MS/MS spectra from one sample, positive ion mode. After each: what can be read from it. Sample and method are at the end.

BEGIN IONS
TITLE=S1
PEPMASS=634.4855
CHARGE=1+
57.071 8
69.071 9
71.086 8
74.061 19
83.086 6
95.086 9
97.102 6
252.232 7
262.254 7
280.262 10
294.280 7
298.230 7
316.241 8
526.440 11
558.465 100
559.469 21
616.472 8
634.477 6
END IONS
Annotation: By mass alone: 97.102 C7H13+, 95.086 C7H11+, 83.086 C6H11+, 74.061 C3H8NO+, 71.086 C5H11+, 69.071 C5H9+, 57.071 C4H9+. Eluted at 447 s.

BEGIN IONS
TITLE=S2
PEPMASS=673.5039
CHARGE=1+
69.071 3
71.086 8 C5H11+
81.071 12 C6H9+
93.070 6 C7H9+
95.086 9 C7H11+
99.081 6 C6H11O+
107.086 5 C8H11+
109.065 26 C7H9O+
109.102 3
165.127 41 C11H17O+
235.170 14 C15H23O2+
291.232 100 C19H31O2+
292.235 13
347.258 10 C22H35O3+
365.268 27 C22H37O4+
366.273 5
655.493 5 C41H67O6+ loss of H2O
673.503 46 precursor
END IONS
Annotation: Tentatively CCCCCc1cc(C)c(CCCCCCCCC(=O)OCC(CO)OC(=O)CCCCCCCCc2oc(CCCCC)cc2C)o1 or a related isomer (C41H68O7, [M+H]+). Likely class: Fatty Acyls. Estimated probability 0.52. Eluted at 479 s.
Chance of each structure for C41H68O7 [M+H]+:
CCCCCc1cc(C)c(CCCCCCCCC(=O)OCC(CO)OC(=O)CCCCCCCCc2oc(CCCCC)cc2C)o1 (0.41)
CCCCCc1cc(C)c(CCCCCCCCC(=O)OCC(CO)OC(=O)CCCCCCCCCCc2oc(CCC)cc2C)o1 (0.04)
other (0.55)

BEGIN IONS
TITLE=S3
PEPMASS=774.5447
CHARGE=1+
60.082 3
67.055 2
86.097 18 C5H12N+
91.055 2
125.000 9 C2H6O4P+
184.073 100 C5H15NO4P+
185.077 11
186.078 3
385.273 9
390.277 4
520.341 7 C26H51NO7P+
END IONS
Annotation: Composition C45H77NO7P+; not identified further. Likely class: Glycerophospholipids. This scan alone may not settle the call. Estimated probability 0.91. Eluted at 486 s.

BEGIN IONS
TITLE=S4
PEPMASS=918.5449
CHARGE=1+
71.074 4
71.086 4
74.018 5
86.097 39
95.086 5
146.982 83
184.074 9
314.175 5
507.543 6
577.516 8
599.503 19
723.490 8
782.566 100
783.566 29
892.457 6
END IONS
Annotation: By mass alone: 95.086 C7H11+, 86.097 C5H12N+. Eluted at 516 s.

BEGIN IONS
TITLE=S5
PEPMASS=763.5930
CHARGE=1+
60.082 4 C3H10N+
86.097 20 C5H12N+
87.100 5
125.000 11 C2H6O4P+
184.073 100 C5H15NO4P+
185.077 30
186.078 16
763.594 7 precursor
END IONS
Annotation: Ion formula probably C41H84N2O8P+. Estimated probability 0.68. Eluted at 524 s.

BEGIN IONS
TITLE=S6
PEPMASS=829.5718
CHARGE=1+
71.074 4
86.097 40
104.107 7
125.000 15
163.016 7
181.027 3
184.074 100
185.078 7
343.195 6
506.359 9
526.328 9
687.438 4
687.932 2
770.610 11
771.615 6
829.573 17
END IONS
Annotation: By mass alone: 104.107 C5H14NO+, 86.097 C5H12N+. Eluted at 529 s.

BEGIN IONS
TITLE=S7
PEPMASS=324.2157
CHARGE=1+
57.071 3
88.050 2
149.024 100 C8H5O3+
150.027 4
205.087 15
219.145 2
END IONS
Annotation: Tentatively 2-O-(3-methylbutyl) 1-O-pentyl benzene-1,2-dicarboxylate, CCCCCOC(=O)c1ccccc1C(=O)OCCC(C)C or a related isomer (C18H26O4, [M+NH4]+). Likely class: Benzene and substituted derivatives. Estimated probability 0.51. Eluted at 532 s.

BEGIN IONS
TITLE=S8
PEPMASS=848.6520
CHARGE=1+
60.082 2
86.097 20 C5H12N+
125.000 11 C2H6O4P+
146.982 3
184.074 100 C5H15NO4P+
185.076 3
848.656 10 precursor
END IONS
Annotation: Ion C50H91NO7P+, likely [M+H]+ of C50H90NO7P; structure open. Estimated probability 0.88. Eluted at 578 s.

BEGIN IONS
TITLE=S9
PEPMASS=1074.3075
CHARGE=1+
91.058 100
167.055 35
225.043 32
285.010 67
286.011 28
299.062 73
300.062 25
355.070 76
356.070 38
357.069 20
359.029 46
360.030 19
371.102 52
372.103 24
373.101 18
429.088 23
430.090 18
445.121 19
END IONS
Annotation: Likely siloxane background ion. Estimated probability 0.95. Eluted at 616 s.

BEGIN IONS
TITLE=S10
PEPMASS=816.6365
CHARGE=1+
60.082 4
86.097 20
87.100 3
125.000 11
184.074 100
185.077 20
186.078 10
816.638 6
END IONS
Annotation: Likely the lipid PC 38:2 (C46H88NO8P, [M+H]+). The selected precursor is its M+2 isotope peak. Estimated probability 0.70. Eluted at 624 s.

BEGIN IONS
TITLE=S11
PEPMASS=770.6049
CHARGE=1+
57.034 6 C3H5O+
57.071 37 C4H9+
59.061 21
71.086 52 C5H11+
85.102 33 C6H13+
86.097 54 C5H12N+
88.113 7 C5H14N+
95.086 3 C7H11+
146.982 48 C2H5NaO4P+
184.073 39
186.959 3
192.038 3
200.851 3
288.875 3
495.867 3
711.530 32 C39H77NaO7P+ loss of C3H9N
712.527 4 C38H76NNaO7P+ loss of C4H10
770.604 100 precursor
END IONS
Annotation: Ion C42H86NNaO7P+, likely [M+Na]+ of C42H86NO7P; structure open. Likely class: Glycerophospholipids. Estimated probability 0.71. Eluted at 644 s.

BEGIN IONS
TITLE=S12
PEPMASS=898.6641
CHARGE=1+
67.055 25 C5H7+
69.071 17 C5H9+
71.074 7
79.055 5 C6H7+
81.071 27 C6H9+
83.086 12 C6H11+
86.097 45 C5H12N+
93.071 4 C7H9+
95.086 27 C7H11+
97.102 9 C7H13+
109.102 13 C8H13+
123.117 4 C9H15+
146.982 53 C2H5NaO4P+
715.601 15
716.601 4
839.593 32 C49H85NaO7P+ loss of C3H9N
840.594 12
898.667 100 precursor
END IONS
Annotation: Likely the lipid PC O-44:6 (C52H94NO7P, [M+Na]+). This ion alone may not settle the call. Estimated probability 0.88. Eluted at 649 s.

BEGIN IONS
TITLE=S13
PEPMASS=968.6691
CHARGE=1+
69.071 14 C5H9+
71.074 6
71.086 6 C5H11+
83.086 11 C6H11+
86.097 26 C5H12N+
88.113 14 C5H14N+
97.102 12 C7H13+
111.117 5 C8H15+
146.982 35 C2H5NaO4P+
184.074 6
717.616 14
718.615 7
841.607 18
842.607 6
900.682 100
901.685 42
END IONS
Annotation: Ion formula probably C55H96NNaO9P+. This ion alone may not settle the call. Estimated probability 0.77. Eluted at 671 s.

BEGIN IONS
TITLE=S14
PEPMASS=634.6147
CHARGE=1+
59.061 21
67.055 8 C5H7+
81.071 6 C6H9+
82.066 18 C5H8N+
88.113 4
93.070 3
95.086 3
109.102 3
238.254 7 C16H32N+
250.253 100 C17H32N+
251.257 8
262.253 10 C18H32N+
264.269 31 C18H34N+
268.264 11 C17H34NO+
280.263 3
598.590 10 C41H76NO+ loss of 2 H2O
616.604 40 C41H78NO2+ loss of H2O
617.609 13
END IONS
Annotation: Ion C41H80NO3+, likely [M+H]+ of C41H79NO3; structure open. Likely class: Sphingolipids. Estimated probability 0.92. Eluted at 674 s.

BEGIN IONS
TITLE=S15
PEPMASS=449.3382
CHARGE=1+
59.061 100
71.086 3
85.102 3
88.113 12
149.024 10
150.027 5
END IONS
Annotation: Ranked ion formulas (unconfirmed): C26H45N2O4+, score 0.64. The first would be C26H44N2O4 as [M+H]+. If C26H45N2O4+: fragment formulas: 149.024 C8H5O3+, 88.113 C5H14N+, 59.061 C2H7N2+. Eluted at 678 s.

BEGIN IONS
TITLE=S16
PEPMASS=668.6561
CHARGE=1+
57.071 10 C4H9+
60.045 100 C2H6NO+
67.055 9 C5H7+
71.086 13 C5H11+
81.071 10 C6H9+
83.086 11 C6H11+
95.086 15 C7H11+
252.268 9 C17H34N+
264.269 59 C18H34N+
265.275 17
282.279 56 C18H36NO+
300.290 36 C18H38NO2+
318.300 12 C18H40NO3+
368.389 16 C24H50NO+
632.634 15 C42H82NO2+ loss of 2 H2O
650.644 84 C42H84NO3+ loss of H2O
651.649 25
668.656 65 precursor
END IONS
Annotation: Likely the lipid Cer 42:0;O3 (C42H85NO4, [M+H]+). Estimated probability 0.72. Eluted at 696 s.

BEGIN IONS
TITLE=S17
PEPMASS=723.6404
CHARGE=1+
59.061 92 C2H7N2+
60.065 2
74.097 100 C4H12N+
88.113 27 C5H14N+
89.116 4
264.269 14 C18H34N+
282.279 3
632.633 7
END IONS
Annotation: Ion formula probably C47H83N2O3+. This ion alone may not settle the call. Estimated probability 0.77. Eluted at 707 s.

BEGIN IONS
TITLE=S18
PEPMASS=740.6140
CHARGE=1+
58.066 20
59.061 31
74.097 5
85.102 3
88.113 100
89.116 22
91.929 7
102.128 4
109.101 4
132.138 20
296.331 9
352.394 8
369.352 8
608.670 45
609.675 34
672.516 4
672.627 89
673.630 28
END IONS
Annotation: By mass alone: 132.138 C7H18NO+, 88.113 C5H14N+, 59.061 C2H7N2+, 58.066 C3H8N+. Eluted at 710 s.

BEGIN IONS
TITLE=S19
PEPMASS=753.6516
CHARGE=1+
59.061 100 C2H7N2+
88.113 12 C5H14N+
89.116 3
102.128 7 C6H16N+
349.235 9
717.583 4
END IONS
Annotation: Ion formula probably C48H85N2O4+. This ion alone may not settle the call. Estimated probability 0.68. Eluted at 715 s.

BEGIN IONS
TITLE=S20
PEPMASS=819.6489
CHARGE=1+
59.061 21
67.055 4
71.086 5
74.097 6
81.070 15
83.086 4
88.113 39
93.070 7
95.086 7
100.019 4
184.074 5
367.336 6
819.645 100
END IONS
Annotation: Composition C51H88NaO6+; not identified further. This ion alone may not settle the call. Eluted at 720 s.

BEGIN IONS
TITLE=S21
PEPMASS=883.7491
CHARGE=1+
69.071 8 C5H9+
79.055 7 C6H7+
81.071 7 C6H9+
88.113 11 C5H14N+
95.086 10 C7H11+
102.128 100 C6H16N+
221.869 5
330.215 7
773.697 8 C52H89N2O2+
END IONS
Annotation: Ion formula probably C55H99N2O6+. This ion alone may not settle the call. Estimated probability 0.79. Eluted at 734 s.

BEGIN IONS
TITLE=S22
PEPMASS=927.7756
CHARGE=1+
67.055 6 C5H7+
69.071 5 C5H9+
74.097 43 C4H12N+
75.101 6
79.055 4 C6H7+
81.071 6 C6H9+
85.102 7 C6H13+
88.113 3
93.071 5 C7H9+
95.086 5 C7H11+
102.128 100 C6H16N+
103.132 9
109.102 3
184.074 7
261.221 2
597.488 5
601.516 2
879.749 11
END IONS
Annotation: Ion formula probably C57H103N2O7+. This ion alone may not settle the call. Estimated probability 0.82. Eluted at 737 s.

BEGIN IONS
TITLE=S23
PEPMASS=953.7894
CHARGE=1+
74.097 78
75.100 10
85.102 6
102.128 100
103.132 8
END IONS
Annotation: By mass alone: 102.128 C6H16N+, 85.102 C6H13+, 74.097 C4H12N+. Eluted at 739 s.

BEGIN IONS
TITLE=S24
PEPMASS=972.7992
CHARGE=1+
69.071 39 C5H9+
79.055 51 C6H7+
81.071 100 C6H9+
88.113 72
91.055 70 C7H7+
93.071 56 C7H9+
95.086 74 C7H11+
105.070 48 C8H9+
107.086 28 C8H11+
109.102 31 C8H13+
117.070 28 C9H9+
119.086 45 C9H11+
121.102 40 C9H13+
131.086 38 C10H11+
133.102 36 C10H13+
203.180 27 C15H23+
649.519 36 C43H69O4+
650.522 52 C42H68NO4+
END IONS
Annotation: Ion formula probably C63H106NO6+. Estimated probability 0.86. Eluted at 740 s.

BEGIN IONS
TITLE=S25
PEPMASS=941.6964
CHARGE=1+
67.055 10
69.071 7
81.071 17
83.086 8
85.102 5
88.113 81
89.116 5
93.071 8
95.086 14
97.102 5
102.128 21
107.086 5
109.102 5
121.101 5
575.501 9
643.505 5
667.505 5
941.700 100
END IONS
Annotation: Ion formula probably C59H98KO6+. This ion alone may not settle the call. Eluted at 746 s.

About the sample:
Source: Homo sapiens
Material: plasma
Extract: chloroform/methanol (2:1)
Data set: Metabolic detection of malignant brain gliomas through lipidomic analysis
